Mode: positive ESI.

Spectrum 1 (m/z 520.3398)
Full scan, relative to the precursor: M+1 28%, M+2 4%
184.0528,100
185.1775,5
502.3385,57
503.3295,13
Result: Tentatively the lipid LPC 18:2 (C26H50NO7P, [M+H]+). A better scan would help confirm this. Retention time: 2725 s. CE 35.

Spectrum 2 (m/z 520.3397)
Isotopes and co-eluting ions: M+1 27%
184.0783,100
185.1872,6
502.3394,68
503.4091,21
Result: Ion formula probably C26H51NO7P+. Much of the strong signal is not assigned to this ion. Retention time: 2727 s. CE 35.

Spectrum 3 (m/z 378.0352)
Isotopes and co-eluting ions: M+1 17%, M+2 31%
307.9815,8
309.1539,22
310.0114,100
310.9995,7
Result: Reads as inorganic or metal-containing ion. A better scan would help confirm this. Retention time: 2728 s. CE 35.

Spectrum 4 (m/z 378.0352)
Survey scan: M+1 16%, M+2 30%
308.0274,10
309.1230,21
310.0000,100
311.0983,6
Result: Reads as inorganic or metal-containing ion. A better scan would help confirm this. Retention time: 2724 s. CE 35.

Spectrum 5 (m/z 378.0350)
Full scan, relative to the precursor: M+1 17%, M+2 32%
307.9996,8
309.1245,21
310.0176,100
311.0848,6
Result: Reads as inorganic or metal-containing ion. A better scan would help confirm this. Retention time: 2726 s. CE 35.

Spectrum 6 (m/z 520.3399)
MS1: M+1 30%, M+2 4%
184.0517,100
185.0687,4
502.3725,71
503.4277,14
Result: Tentatively the lipid LPC 18:2 (C26H50NO7P, [M+H]+). A better scan would help confirm this. Retention time: 2728 s. CE 35.

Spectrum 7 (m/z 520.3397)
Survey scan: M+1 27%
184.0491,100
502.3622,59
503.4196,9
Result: Ion formula probably C26H51NO7P+. A better scan would help confirm this. Retention time: 2726 s. CE 35.

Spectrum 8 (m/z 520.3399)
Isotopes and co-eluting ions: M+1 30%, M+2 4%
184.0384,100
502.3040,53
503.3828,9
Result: Tentatively the lipid LPC 18:2 (C26H50NO7P, [M+H]+). A better scan would help confirm this. Retention time: 2727 s. CE 35.

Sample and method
Listed for the study as a whole: Jatropha curcas, blank sample
Instrument: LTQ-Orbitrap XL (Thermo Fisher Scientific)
Sample: isolate: KDRI2022_SE15_JC0003; dev stage: stage 3; tissue: fruit; organism: Jatropha curcas
Title: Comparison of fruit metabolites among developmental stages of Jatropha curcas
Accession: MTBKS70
